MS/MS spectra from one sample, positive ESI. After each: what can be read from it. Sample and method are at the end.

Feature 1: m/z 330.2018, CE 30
56.0497 5.90 <C3H6N+>
60.0445 3.25
70.0652 100.00 <C4H8N+>
72.0809 20.15 <C4H10N+>
74.0600 17.29 <C3H8NO+>
83.9280 3.19
84.0450 7.12 <C4H6NO+>
84.0814 17.64 <C5H10N+>
86.0969 34.16 <C5H12N+>
96.0884 2.77
110.0714 8.54 <C5H8N3+>
116.0706 11.80 <C5H10NO2+>
129.1024 8.85 <C6H13N2O+>
130.0866 4.42 <C6H12NO2+>
132.1025 8.40 <C6H14NO2+>
171.1124 19.78 <C8H15N2O2+>
181.0984 4.30
187.1455 3.24
199.0722 3.59
199.1080 31.25 <C9H15N2O3+>
209.8109 6.08
229.1549 70.36 <C11H21N2O3+>
229.1791 4.77
312.1928 4.31 <C15H26N3O4+>
330.2036 79.88 <precursor>
What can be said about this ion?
C15H28N3O5+; most likely C15H27N3O5 as [M+H]+. No structure assigned. Likely class: Carboxylic acids and derivatives. Elutes at 5.6 min.
Possible structures for C15H27N3O5 [M+H]+ (probability): Thr-Ile-Pro, CCC(C)C(NC(=O)C(N)C(C)O)C(=O)N1CCCC1C(=O)O: 0.18; Thr-Pro-Ile, CCC(C)C(NC(=O)C1CCCN1C(=O)C(N)C(C)O)C(=O)O: 0.04; something else: 0.78

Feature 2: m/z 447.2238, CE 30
70.0288 3.11
70.0652 74.56 <C4H8N+>
72.0808 12.38 <C4H10N+>
84.0447 5.54 <C4H6NO+>
84.0814 16.69 <C5H10N+>
86.0969 38.13 <C5H12N+>
88.0397 3.44
104.0529 2.49
110.0716 3.46
116.0707 43.26 <C5H10NO2+>
120.0804 3.48
124.8647 2.22
129.1024 7.03 <C6H13N2O+>
130.0869 4.28 <C6H12NO2+>
136.0758 60.89 <C8H10NO+>
141.1024 65.82 <C7H13N2O+>
169.0972 100.00 <C8H13N2O2+>
171.0766 3.35
173.1297 2.53
183.1144 2.55
189.0871 4.57 <C7H13N2O4+>
199.1808 13.76 <C11H23N2O+>
201.1234 2.28
227.1757 3.05
279.1340 49.71 <C14H19N2O4+>
332.1605 95.65 <C17H22N3O4+>
350.1730 3.31
447.2250 90.58 <precursor>
Which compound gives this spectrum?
C22H31N4O6+; most likely C22H30N4O6 as [M+H]+. No structure assigned. Elutes at 5.6 min.
Possible structures for C22H30N4O6 [M+H]+ (probability): CC(NC(=O)C1CCCN1)C(=O)NC(Cc1ccc(O)cc1)C(=O)N1CCCC1C(=O)O (in silico): 0.08; CC(N)C(=O)N1CCCC1C(=O)NC(Cc1ccc(O)cc1)C(=O)N1CCCC1C(=O)O (in silico): 0.07; something else: 0.85

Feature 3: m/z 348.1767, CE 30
56.0498 6.03 <C3H6N+>
60.0448 3.70
70.0652 13.72 <C4H8N+>
72.0808 12.42 <C4H10N+>
74.0601 39.62 <C3H8NO+>
84.0451 8.72 <C4H6NO+>
84.0813 18.09 <C5H10N+>
86.0969 49.95 <C5H12N+>
88.0400 3.75
101.0712 4.53 <C4H9N2O+>
110.0716 6.17 <C5H8N3+>
116.0710 5.20 <C5H10NO2+>
120.0806 4.71 <C8H10N+>
128.0711 4.01 <C6H10NO2+>
129.0659 19.89 <C5H9N2O2+>
129.1023 4.54 <C6H13N2O+>
130.0869 7.58 <C6H12NO2+>
132.1020 22.71 <C6H14NO2+>
136.0764 4.07 <C8H10NO+>
145.0609 3.33
145.0978 5.52 <C6H13N2O2+>
166.0869 3.59
171.0765 31.88 <C7H11N2O3+>
173.0565 3.28
189.0870 34.72 <C7H13N2O4+>
201.1239 14.21 <C9H17N2O3+>
212.0936 7.35
217.0821 100.00 <C8H13N2O5+>
219.1145 3.34
229.1200 3.63
247.1292 33.91 <C10H19N2O5+>
247.1538 3.12
284.1627 3.49
285.1632 7.30
303.1707 16.33
330.1681 6.85
Annotation?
Tentatively Thr-Asp-Ile, CCC(C)C(NC(=O)C(CC(=O)O)NC(=O)C(N)C(C)O)C(=O)O or a related isomer (C14H25N3O7, [M+H]+). Likely class: Polypeptides. Elutes at 5.6 min.
Possible structures for C14H25N3O7 [M+H]+ (probability): Thr-Asp-Ile, CCC(C)C(NC(=O)C(CC(=O)O)NC(=O)C(N)C(C)O)C(=O)O: 0.15; Thr-Asp-Leu, CC(C)CC(NC(=O)C(CC(=O)O)NC(=O)C(N)C(C)O)C(=O)O: 0.10; something else: 0.75

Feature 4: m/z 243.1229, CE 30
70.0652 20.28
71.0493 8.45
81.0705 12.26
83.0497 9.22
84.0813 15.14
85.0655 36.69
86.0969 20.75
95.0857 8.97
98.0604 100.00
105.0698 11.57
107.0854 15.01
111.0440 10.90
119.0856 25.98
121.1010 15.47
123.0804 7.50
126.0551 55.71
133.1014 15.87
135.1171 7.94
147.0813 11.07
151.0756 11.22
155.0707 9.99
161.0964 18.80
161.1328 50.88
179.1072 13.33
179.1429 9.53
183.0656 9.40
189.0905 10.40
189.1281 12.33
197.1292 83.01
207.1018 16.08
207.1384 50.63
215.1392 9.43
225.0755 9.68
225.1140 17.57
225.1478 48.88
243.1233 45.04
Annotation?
Small ions: 155.0707 C8H11O3+, 151.0756 C9H11O2+, 135.1171 C10H15+, 133.1014 C10H13+, 123.0804 C8H11O+, 121.1010 C9H13+, 119.0856 C9H11+, 111.0440 C6H7O2+, 107.0854 C8H11+, 105.0698 C8H9+, 98.0604 C5H8NO+, 95.0857 C7H11+, 86.0969 C5H12N+, 84.0813 C5H10N+, 83.0497 C5H7O+, 81.0705 C6H9+, 71.0493 C4H7O+, 70.0652 C4H8N+. No formula scored well. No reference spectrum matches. The spectrum may be mixed. Elutes at 5.6 min.

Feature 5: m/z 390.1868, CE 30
56.0498 3.67
69.0701 5.69 <C5H9+>
70.0651 18.88 <C4H8N+>
72.0808 39.89 <C4H10N+>
73.0842 8.54
74.0600 5.44 <C3H8NO+>
84.0451 9.59 <C4H6NO+>
84.0812 17.21 <C5H10N+>
86.0969 100.00 <C5H12N+>
110.0712 13.05 <C5H8N3+>
116.0709 5.04 <C5H10NO2+>
120.0811 6.95 <C8H10N+>
129.1025 6.68 <C6H13N2O+>
130.0504 3.64
130.0861 4.48 <C6H12NO2+>
132.1022 6.58 <C6H14NO2+>
136.0762 6.82 <C8H10NO+>
143.1179 13.29 <C7H15N2O+>
144.1219 8.51
147.1137 3.30
158.0454 3.57
158.0924 4.39 <C6H12N3O2+>
171.1132 8.23 <C8H15N2O2+>
172.1162 7.07
201.1247 3.92
209.9917 3.80
210.0126 3.46
215.1391 5.61 <C10H19N2O3+>
219.1348 9.59 <C9H19N2O4+>
220.1371 11.04
243.1339 8.80 <C11H19N2O4+>
261.1133 6.53 <C15H17O4+>
261.1462 7.35
271.1298 9.20 <C12H19N2O5+>
271.1843 9.86
372.2337 4.34
Which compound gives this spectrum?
Ion formula probably C16H28N3O8+. This scan alone may not settle the call. Elutes at 5.6 min.
Possible structures for C16H27N3O8 [M+H]+ (probability): Leu-Glu-Glu, CC(C)CC(N)C(=O)NC(CCC(=O)O)C(=O)NC(CCC(=O)O)C(=O)O: 0.14; Ile-Glu-Glu, CCC(C)C(N)C(=O)NC(CCC(=O)O)C(=O)NC(CCC(=O)O)C(=O)O: 0.10; CC(C)CC(NC(=O)CCC(N)C(=O)O)C(=O)NC(CCC(=O)O)C(=O)O: 0.09; something else: 0.67

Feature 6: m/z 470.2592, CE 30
70.0651 13.50
72.0808 5.89
74.0599 3.95
84.0450 4.03
84.0813 9.73
85.0290 7.11 <C4H5O2+>
86.0607 6.72
86.0969 13.98
91.0395 2.23 <C3H7O3+>
97.0284 1.86 <C5H5O2+>
102.0550 3.39
110.0715 7.96
113.0707 2.73
116.0704 3.62
129.1025 3.04
131.0818 4.20
143.0817 2.53
145.0499 2.46 <C6H9O4+>
145.0975 1.53
156.0771 4.42
159.0773 2.28
171.0764 7.87
197.1291 2.81
284.1623 2.56
308.8416 2.11
319.2215 1.95
320.2264 1.81
321.2288 2.17
363.2103 2.95
364.2166 2.02
365.2175 7.14 <C17H33O8+>
426.2688 2.11
428.2486 4.82 <C18H38NO10+>
452.1477 2.75
462.7524 5.03
470.2591 100.00 <precursor>
Identity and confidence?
Ion formula probably C20H40NO11+. The call may need more than this one scan. The spectrum may be mixed. Elutes at 5.6 min.

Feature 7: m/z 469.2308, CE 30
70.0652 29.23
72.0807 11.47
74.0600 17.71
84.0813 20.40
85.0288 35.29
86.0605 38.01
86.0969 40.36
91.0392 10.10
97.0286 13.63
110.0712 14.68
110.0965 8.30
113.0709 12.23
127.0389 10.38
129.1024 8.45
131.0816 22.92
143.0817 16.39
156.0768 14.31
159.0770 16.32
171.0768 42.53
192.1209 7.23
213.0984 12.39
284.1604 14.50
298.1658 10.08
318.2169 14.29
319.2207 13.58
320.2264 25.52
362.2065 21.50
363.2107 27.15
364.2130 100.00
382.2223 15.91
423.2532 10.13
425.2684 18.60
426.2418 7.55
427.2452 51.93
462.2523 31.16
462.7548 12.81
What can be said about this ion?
Small ions: 171.0768 C7H11N2O3+, 159.0770 C6H11N2O3+, 156.0768 C6H10N3O2+, 143.0817 C6H11N2O2+, 131.0816 C5H11N2O2+, 129.1024 C6H13N2O+, 127.0389 C6H7O3+, 113.0709 C5H9N2O+, 110.0965 C7H12N+, 110.0712 C5H8N3+, 97.0286 C5H5O2+, 91.0392 C3H7O3+, 86.0969 C5H12N+, 86.0605 C4H8NO+, 85.0288 C4H5O2+, 84.0813 C5H10N+, 74.0600 C3H8NO+, 72.0807 C4H10N+, 70.0652 C4H8N+. No formula scored well. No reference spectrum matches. The spectrum may be mixed. Elutes at 5.6 min.

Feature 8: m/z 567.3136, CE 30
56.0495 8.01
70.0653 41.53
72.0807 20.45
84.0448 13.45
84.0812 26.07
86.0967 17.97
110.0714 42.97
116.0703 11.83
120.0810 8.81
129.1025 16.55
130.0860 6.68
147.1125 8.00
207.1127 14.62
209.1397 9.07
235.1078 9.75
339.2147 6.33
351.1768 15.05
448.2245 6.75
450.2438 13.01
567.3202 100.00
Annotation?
Small ions: 147.1125 C6H15N2O2+, 130.0860 C6H12NO2+, 129.1025 C6H13N2O+, 120.0810 C8H10N+, 116.0703 C5H10NO2+, 110.0714 C5H8N3+, 86.0967 C5H12N+, 84.0812 C5H10N+, 84.0448 C4H6NO+, 72.0807 C4H10N+, 70.0653 C4H8N+, 56.0495 C3H6N+. Formula candidates: C26H43N6O8+ (score 0.34, explains 96%). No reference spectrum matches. Elutes at 5.6 min.

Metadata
Acquired on: Thermo Q Exactive Orbitrap
Run type: pooled QC
Run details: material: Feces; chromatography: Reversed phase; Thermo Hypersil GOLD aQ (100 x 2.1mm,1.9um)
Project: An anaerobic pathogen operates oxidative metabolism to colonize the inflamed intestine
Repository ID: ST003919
